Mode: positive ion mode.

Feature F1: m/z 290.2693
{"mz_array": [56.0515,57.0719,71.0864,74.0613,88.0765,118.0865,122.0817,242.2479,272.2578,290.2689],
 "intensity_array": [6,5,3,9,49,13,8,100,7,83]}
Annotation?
Tentatively N,N-bis(2-hydroxyethyl)dodecan-1-amine oxide, CCCCCCCCCCCC[N+]([O-])(CCO)CCO or a related isomer (C16H35NO3, [M+H]+). (p = 0.51). RT 5.9 min.
Chance of each structure for C16H35NO3 [M+H]+: 51% N,N-bis(2-hydroxyethyl)dodecan-1-amine oxide, CCCCCCCCCCCC[N+]([O-])(CCO)CCO | 49% something else
Assigned peaks: 74.0613: C3H8NO+ | 88.0765: C4H10NO+ | 118.0865: C5H12NO2+ | 122.0817: C4H12NO3+ | 242.2479: C15H32NO+ (loss of CH4O2) | 272.2578: C16H34NO2+ (loss of H2O) | 290.2689: C16H36NO3+ (precursor)

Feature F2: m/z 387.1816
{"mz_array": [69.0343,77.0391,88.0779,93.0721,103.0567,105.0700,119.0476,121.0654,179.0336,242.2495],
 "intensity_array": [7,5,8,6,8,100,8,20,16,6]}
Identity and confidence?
Tentative composition C22H27O6+. This scan alone may not settle the call. (p = 0.72). RT 5.9 min.
Chance of each structure for C22H26O6 [M+H]+: 21% Cc1ccc(C2OC3COC(c4ccc(C)cc4)OC3C(C(O)CO)O2)cc1 | 7% Cc1ccccc1C1(C)OC2COC(c3ccccc3)OC2C(C(O)CO)O1 | 4% Cc1ccc(C2OCC(C(O)C(O)C3COC(c4ccc(C)cc4)O3)O2)cc1 | 3% CC1(c2ccccc2)OC2COC(C)(c3ccccc3)OC2C(C(O)CO)O1 | 3% Cc1ccc(C2OCC(C3OC(c4ccc(C)cc4)OC3C(O)CO)O2)cc1 | 62% something else
Assigned peaks: 69.0343: C4H5O+ | 77.0391: C6H5+ | 105.0700: C8H9+ | 121.0654: C8H9O+ | 179.0336: C9H7O4+

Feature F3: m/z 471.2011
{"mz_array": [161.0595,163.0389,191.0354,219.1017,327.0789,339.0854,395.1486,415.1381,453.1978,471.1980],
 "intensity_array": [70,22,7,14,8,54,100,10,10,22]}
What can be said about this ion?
Tentative composition C26H31O8+. (p = 0.84). RT 5.9 min.
Assigned peaks: 161.0595: C10H9O2+ | 163.0389: C9H7O3+ | 191.0354: C10H7O4+ | 219.1017: C13H15O3+ | 339.0854: C19H15O6+ | 395.1486: C23H23O6+ (loss of C3H8O2) | 415.1381: C22H23O8+ (loss of C4H8) | 471.1980: C26H31O8+ (precursor)

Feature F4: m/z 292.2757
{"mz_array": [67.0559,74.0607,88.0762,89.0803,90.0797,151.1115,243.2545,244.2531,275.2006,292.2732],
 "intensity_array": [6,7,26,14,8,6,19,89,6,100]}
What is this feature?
By mass alone: 88.0762 C4H10NO+, 74.0607 C3H8NO+. RT 5.9 min.

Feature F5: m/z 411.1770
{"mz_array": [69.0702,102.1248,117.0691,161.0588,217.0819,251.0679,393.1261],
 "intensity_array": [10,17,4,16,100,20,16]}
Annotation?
Tentative composition C22H28NaO6+. (p = 0.85). RT 5.9 min.
Assigned peaks: 69.0702: C5H9+ | 217.0819: C11H14NaO3+ | 251.0679: C14H12NaO3+

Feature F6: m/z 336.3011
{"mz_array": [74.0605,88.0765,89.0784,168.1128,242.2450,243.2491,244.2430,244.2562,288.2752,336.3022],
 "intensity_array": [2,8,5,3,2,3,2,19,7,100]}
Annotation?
Tentative composition C18H40NO4+. What was isolated is the M+2 isotope of that ion. RT 5.9 min.

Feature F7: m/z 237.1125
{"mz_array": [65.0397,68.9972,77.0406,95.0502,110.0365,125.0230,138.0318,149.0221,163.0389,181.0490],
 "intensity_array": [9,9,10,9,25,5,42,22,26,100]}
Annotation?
[M+H]+ of C13H16O4; best candidate, uncertain: 2,4-dihydroxy-6-methoxy-3-(3-methylbut-2-enyl)benzaldehyde, COc1cc(O)c(CC=C(C)C)c(O)c1C=O. (p = 0.61). RT 5.9 min.
Chance of each structure for C13H16O4 [M+H]+: 61% 2,4-dihydroxy-6-methoxy-3-(3-methylbut-2-enyl)benzaldehyde, COc1cc(O)c(CC=C(C)C)c(O)c1C=O | 8% 4,6-dihydroxy-2-methoxy-3-(3-methylbut-2-enyl)benzaldehyde, COc1c(C=O)c(O)cc(O)c1CC=C(C)C | 5% COC1=C(O)C(=O)C(C)=C(CC=C(C)C)C1=O | 26% something else
Assigned peaks: 65.0397: C5H5+ | 68.9972: C3HO2+ | 95.0502: C6H7O+ | 125.0230: C6H5O3+ | 149.0221: C8H5O3+ (loss of C5H12O) | 163.0389: C9H7O3+ (loss of C4H10O) | 181.0490: C9H9O4+ (loss of C4H8)

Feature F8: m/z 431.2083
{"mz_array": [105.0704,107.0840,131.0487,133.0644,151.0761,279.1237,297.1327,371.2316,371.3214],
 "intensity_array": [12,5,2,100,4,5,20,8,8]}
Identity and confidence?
C24H31O7+; most likely C24H30O7 as [M+H]+. No structure assigned. Likely class: Benzene and substituted derivatives. (p = 0.90). RT 5.9 min.
Assigned peaks: 105.0704: C8H9+ | 107.0840: C8H11+ | 133.0644: C9H9O+ | 279.1237: C15H19O5+ | 297.1327: C15H21O6+

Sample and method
Source given for the study: unidentified soil organisms
MS platform: TripleTOF 5600
Study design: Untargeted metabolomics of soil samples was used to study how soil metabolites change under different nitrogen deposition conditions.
Method: positive mode, TripleTOF 5600
Material: soil
Title: Nitrogen deposition soil samples
Keywords: untargeted soil metabolomics
